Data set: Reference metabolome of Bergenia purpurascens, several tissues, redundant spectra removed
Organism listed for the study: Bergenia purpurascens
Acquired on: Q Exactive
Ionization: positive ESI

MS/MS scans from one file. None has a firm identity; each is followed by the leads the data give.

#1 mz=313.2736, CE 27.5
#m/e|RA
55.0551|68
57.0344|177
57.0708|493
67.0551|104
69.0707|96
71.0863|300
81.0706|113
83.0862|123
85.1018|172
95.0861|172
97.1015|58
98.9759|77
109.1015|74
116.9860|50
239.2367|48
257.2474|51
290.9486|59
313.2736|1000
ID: Likely the lipid MG 16:0 (C19H38O4, [M+H-H2O]+). (p = 0.83).
Peak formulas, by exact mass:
313.2736 C19H37O3+ (precursor)
257.2474 C16H33O2+ (C3H4O lost)
239.2367 C16H31O+ (C3H6O2 lost)
109.1015 C8H13+
97.1015 C7H13+
95.0861 C7H11+
85.1018 C6H13+
83.0862 C6H11+
81.0706 C6H9+
71.0863 C5H11+
69.0707 C5H9+
67.0551 C5H7+
57.0708 C4H9+
57.0344 C3H5O+
55.0551 C4H7+

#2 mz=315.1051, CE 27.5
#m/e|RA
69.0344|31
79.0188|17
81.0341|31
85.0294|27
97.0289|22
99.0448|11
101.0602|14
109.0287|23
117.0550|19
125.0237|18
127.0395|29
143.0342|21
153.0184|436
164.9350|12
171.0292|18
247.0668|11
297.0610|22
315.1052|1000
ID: C12H20NaO8+; most likely C12H20O8 as [M+Na]+. No structure assigned. (p = 0.89).
Peak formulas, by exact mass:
315.1052 C12H20NaO8+ (precursor)
171.0292 C7H7O5+
153.0184 C7H5O4+
143.0342 C6H7O4+
127.0395 C6H7O3+
125.0237 C6H5O3+
117.0550 C5H9O3+
109.0287 C6H5O2+
97.0289 C5H5O2+
85.0294 C4H5O2+
81.0341 C5H5O+
69.0344 C4H5O+

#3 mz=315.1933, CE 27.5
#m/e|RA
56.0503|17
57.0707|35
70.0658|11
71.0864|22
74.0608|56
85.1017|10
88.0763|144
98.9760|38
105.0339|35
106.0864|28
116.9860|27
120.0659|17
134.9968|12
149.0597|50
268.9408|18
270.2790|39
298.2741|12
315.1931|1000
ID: Fragments with one fitting formula: 120.0659 C4H10NO3+, 106.0864 C4H12NO2+, 85.1017 C6H13+.

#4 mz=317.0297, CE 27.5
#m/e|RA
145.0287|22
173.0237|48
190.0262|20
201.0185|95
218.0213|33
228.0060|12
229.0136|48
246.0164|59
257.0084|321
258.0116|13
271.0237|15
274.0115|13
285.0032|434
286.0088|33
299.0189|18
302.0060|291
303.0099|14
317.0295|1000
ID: Tentatively COc1cc2c(=O)oc3c(O)c(O)cc4c(=O)oc(c1O)c2c34 or a related isomer (C15H8O8, [M+H]+). (p = 0.50).
Peak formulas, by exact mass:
317.0295 C15H9O8+ (precursor)
145.0287 C9H5O2+

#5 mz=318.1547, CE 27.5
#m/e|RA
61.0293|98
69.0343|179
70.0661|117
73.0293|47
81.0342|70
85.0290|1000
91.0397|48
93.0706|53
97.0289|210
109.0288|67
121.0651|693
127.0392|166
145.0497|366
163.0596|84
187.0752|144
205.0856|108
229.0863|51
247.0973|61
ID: Tentatively Salidroside, OCC1OC(OCCc2ccc(O)cc2)C(O)C(O)C1O or a related isomer (C14H20O7, [M+NH4]+). (p = 0.68).
Peak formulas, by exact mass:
247.0973 C14H15O4+ (H9NO3 lost)
229.0863 C14H13O3+ (H11NO4 lost)
205.0856 C12H13O3+
187.0752 C12H11O2+
163.0596 C6H11O5+
145.0497 C6H9O4+
127.0392 C6H7O3+
121.0651 C8H9O+
109.0288 C6H5O2+
97.0289 C5H5O2+
93.0706 C7H9+
91.0397 C3H7O3+
85.0290 C4H5O2+
81.0342 C5H5O+
73.0293 C3H5O2+
69.0343 C4H5O+
61.0293 C2H5O2+
Chance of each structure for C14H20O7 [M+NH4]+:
Salidroside, OCC1OC(OCCc2ccc(O)cc2)C(O)C(O)C1O (0.68)
OCCc1ccc(OC2OC(CO)C(O)C(O)C2O)cc1 (0.09)
none of these (0.23)

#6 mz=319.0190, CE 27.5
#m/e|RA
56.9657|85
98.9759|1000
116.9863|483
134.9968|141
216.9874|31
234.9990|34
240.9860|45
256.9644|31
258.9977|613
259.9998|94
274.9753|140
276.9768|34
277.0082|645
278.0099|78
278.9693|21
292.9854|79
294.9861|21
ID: Reads as calcium adduct ion (CaC13H13NO4S+). (p = 0.59)

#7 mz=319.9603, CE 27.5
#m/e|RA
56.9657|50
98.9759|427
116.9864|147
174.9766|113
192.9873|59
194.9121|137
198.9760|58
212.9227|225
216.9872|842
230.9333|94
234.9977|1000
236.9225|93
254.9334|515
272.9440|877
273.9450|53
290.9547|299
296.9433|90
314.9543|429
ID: Reads as inorganic or metal-containing ion. (p = 0.80)

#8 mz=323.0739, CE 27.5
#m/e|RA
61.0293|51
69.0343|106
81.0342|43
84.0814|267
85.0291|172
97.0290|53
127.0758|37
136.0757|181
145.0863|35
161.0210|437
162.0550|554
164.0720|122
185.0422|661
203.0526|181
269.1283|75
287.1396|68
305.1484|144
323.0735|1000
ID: Mass differences fit C6H10O5 to 161.0210. Fragments with one fitting formula: 145.0863 C7H13O3+, 136.0757 C8H10NO+, 127.0758 C7H11O2+, 97.0290 C5H5O2+. Possible markers: 136.0757 (tyrosine immonium).

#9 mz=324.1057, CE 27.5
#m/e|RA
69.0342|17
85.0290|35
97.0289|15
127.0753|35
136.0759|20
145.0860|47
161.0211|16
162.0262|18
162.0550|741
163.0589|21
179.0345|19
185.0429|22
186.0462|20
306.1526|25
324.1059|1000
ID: Fragments with one fitting formula: 145.0860 C7H13O3+. Formula candidates: C13H19NNaO7+ (66% of fragment height).

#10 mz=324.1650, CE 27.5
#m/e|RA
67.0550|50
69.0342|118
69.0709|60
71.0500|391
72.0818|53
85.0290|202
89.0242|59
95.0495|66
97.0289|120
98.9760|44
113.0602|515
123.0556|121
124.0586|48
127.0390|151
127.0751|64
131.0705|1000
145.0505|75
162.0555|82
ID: Fragments with one fitting formula: 145.0505 C7H5N4+, 131.0705 C6H11O3+, 127.0751 C7H11O2+, 123.0556 C6H7N2O+, 113.0602 C6H9O2+, 97.0289 C5H5O2+, 95.0495 C6H7O+, 85.0290 C4H5O2+.

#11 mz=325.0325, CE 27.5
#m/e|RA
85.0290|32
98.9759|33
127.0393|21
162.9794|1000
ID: Reads as inorganic or metal-containing ion. (p = 0.65)

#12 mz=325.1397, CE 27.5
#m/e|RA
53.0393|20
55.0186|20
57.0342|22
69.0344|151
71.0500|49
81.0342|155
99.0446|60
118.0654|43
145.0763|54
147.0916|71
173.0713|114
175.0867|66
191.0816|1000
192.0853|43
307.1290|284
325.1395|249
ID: [M+H]+ of C15H20N2O6, probably Quinoxalinedione + 2Methyl +, Cc1cc2[nH]c(=O)c(=O)n(CC(O)C(O)C(O)CO)c2cc1C. Class: Diazanaphthalenes. (p = 0.83).
Peak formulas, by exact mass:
325.1395 C15H21N2O6+ (precursor)
307.1290 C15H19N2O5+ (H2O lost)
191.0816 C10H11N2O2+ from *n1c(=O)c(=O)[nH]c2cc(C)c(C)cc21
175.0867 C10H11N2O+
173.0713 C10H9N2O+
147.0916 C9H11N2+
145.0763 C9H9N2+
118.0654 C8H8N+
99.0446 C5H7O2+
81.0342 C5H5O+
71.0500 C4H7O+
69.0344 C4H5O+
Chance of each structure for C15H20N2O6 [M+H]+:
Quinoxalinedione + 2Methyl +, Cc1cc2[nH]c(=O)c(=O)n(CC(O)C(O)C(O)CO)c2cc1C (0.83)
none of these (0.17)

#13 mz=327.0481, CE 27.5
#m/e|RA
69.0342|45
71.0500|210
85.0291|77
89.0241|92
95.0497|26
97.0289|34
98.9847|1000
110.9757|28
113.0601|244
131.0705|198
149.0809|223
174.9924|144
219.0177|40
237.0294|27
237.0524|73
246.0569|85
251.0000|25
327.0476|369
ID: Fragments with one fitting formula: 149.0809 C6H13O4+, 131.0705 C6H11O3+, 113.0601 C6H9O2+.

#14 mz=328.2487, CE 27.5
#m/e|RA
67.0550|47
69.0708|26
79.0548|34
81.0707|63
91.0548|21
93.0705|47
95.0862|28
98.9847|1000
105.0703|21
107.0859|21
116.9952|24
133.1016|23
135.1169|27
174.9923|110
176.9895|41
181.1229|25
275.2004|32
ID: C18H34NO4+; most likely C18H30O4 as [M+NH4]+. No structure assigned. Much of the strong signal is not assigned to this ion.

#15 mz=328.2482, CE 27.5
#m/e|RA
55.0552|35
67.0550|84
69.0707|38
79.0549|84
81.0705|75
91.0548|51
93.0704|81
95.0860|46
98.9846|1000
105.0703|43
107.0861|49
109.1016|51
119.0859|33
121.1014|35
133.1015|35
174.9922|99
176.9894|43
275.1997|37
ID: C18H34NO4+; most likely C18H30O4 as [M+NH4]+. No structure assigned. Much of the strong signal is not assigned to this ion.

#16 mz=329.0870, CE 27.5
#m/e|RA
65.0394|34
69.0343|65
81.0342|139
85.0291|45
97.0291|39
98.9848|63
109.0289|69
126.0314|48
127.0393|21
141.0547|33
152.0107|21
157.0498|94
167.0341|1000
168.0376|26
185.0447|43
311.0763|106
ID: Mass differences fit H2O to 311.0763, C6H10O5 to 167.0341. Fragments with one fitting formula: 157.0498 C7H9O4+, 109.0289 C6H5O2+.

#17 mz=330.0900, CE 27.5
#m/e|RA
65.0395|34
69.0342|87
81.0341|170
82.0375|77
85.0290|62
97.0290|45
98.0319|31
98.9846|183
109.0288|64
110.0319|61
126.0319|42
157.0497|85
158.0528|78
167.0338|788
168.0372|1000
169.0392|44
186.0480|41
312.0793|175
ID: Mass differences fit H2O to 312.0793, C6H10O5 to 168.0372. Fragments with one fitting formula: 109.0288 C6H5O2+, 85.0290 C4H5O2+. Formula candidates: C10H17N3NaO8+ (82% of fragment height).

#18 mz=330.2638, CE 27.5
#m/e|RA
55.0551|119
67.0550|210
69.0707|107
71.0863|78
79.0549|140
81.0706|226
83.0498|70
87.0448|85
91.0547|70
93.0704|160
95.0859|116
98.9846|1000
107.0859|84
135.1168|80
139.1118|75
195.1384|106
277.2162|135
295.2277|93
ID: Ion formula C18H36NO4+; adduct and structure open. (p = 0.99).
Peak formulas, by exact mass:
295.2277 C18H31O3+ (H2O + NH3 lost)
277.2162 C18H29O2+ (2 H2O + NH3 lost)
139.1118 C9H15O+
135.1168 C10H15+
107.0859 C8H11+
95.0859 C7H11+
93.0704 C7H9+
91.0547 C7H7+
87.0448 C4H7O2+
83.0498 C5H7O+
81.0706 C6H9+
79.0549 C6H7+
71.0863 C5H11+
69.0707 C5H9+
67.0550 C5H7+
55.0551 C4H7+

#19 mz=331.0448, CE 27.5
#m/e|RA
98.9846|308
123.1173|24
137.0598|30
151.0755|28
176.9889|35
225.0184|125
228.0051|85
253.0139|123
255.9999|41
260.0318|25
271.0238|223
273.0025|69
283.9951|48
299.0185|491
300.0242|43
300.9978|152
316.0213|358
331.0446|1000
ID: Tentatively 3,4'-Di-O-methylellagic acid, COc1cc2c(=O)oc3c(OC)c(O)cc4c(=O)oc(c1O)c2c34 or a related isomer (C16H10O8, [M+H]+). (p = 0.51).
Peak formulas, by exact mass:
331.0446 C16H11O8+ (precursor)
316.0213 C15H8O8+•
Chance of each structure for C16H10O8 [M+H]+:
3,4'-Di-O-methylellagic acid, COc1cc2c(=O)oc3c(OC)c(O)cc4c(=O)oc(c1O)c2c34 (0.07)
COc1c(O)cc2c(=O)oc3c(OC)c(O)cc4c(=O)oc1c2c34 (0.03)
none of these (0.90)

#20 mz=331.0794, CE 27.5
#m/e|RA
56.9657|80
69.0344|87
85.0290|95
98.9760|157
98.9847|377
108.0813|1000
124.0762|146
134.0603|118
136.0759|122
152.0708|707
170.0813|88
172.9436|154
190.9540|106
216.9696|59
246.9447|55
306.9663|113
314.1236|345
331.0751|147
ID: Fragments with one fitting formula: 170.0813 C8H12NO3+, 152.0708 C8H10NO2+, 136.0759 C8H10NO+, 124.0762 C7H10NO+, 108.0813 C7H10N+, 85.0290 C4H5O2+.

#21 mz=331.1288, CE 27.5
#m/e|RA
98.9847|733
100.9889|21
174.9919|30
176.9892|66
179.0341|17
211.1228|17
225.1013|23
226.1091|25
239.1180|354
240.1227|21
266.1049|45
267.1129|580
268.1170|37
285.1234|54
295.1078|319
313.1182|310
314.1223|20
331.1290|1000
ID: C17H19N2O5+; most likely C17H18N2O5 as [M+H]+. No structure assigned. (p = 0.83).
Peak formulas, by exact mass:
331.1290 C17H19N2O5+ (precursor)
313.1182 C17H17N2O4+ (H2O lost)
295.1078 C17H15N2O3+ (2 H2O lost)
285.1234 C16H17N2O3+ (CH2O2 lost)
267.1129 C16H15N2O2+ (CH2O2 + H2O lost)
239.1180 C15H15N2O+ (C2H4O4 lost)

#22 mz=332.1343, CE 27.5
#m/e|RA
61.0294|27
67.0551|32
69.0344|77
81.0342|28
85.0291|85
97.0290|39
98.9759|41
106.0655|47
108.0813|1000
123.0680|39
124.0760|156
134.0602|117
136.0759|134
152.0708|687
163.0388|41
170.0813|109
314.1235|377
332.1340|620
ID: Tentatively Pyridoxine + O-Hex, Cc1ncc(COC2OC(CO)C(O)C(O)C2O)c(CO)c1O or a related isomer (C14H21NO8, [M+H]+). Class: Pyridines and derivatives. (p = 0.68).
Peak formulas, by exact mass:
332.1340 C14H22NO8+ (precursor)
314.1235 C14H20NO7+ (H2O lost)
170.0813 C8H12NO3+
163.0388 C9H7O3+
152.0708 C8H10NO2+
136.0759 C8H10NO+
134.0602 C8H8NO+
124.0760 C7H10NO+
108.0813 C7H10N+
106.0655 C7H8N+
85.0291 C4H5O2+
69.0344 C4H5O+
Chance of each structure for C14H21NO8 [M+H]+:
Pyridoxine + O-Hex, Cc1ncc(COC2OC(CO)C(O)C(O)C2O)c(CO)c1O (0.24)
Cc1ncc(COCC2OC(O)C(O)C(O)C2O)c(CO)c1O (0.06)
Cc1ncc(COC2(CO)OC(CO)C(O)C2O)c(CO)c1O (0.04)
none of these (0.66)

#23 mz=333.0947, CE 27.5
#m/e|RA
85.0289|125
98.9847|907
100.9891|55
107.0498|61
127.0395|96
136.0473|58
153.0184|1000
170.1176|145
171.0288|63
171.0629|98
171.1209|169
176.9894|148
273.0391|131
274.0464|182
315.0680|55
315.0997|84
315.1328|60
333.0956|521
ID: Fragments with one fitting formula: 171.0288 C7H7O5+, 170.1176 C9H16NO2+, 127.0395 C6H7O3+, 107.0498 C7H7O+, 85.0289 C4H5O2+.

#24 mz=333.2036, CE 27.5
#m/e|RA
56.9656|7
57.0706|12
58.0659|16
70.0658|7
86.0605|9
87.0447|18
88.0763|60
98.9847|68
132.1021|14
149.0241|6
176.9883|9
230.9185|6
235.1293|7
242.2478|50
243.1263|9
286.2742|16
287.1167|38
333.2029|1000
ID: Fragments with one fitting formula: 132.1021 C6H14NO2+, 88.0763 C4H10NO+, 86.0605 C4H8NO+.

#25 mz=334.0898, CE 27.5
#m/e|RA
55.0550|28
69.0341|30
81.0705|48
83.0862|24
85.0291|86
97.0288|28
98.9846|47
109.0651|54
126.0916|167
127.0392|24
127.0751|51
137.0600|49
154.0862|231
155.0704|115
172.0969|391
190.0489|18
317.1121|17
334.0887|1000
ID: Fragments with one fitting formula: 172.0969 C8H14NO3+, 155.0704 C8H11O3+, 154.0862 C8H12NO2+, 137.0600 C8H9O2+, 127.0751 C7H11O2+, 127.0392 C6H7O3+, 126.0916 C7H12NO+, 109.0651 C7H9O+, 97.0288 C5H5O2+, 81.0705 C6H9+. Formula candidates: C14H17NNaO7+ (78% of fragment height).
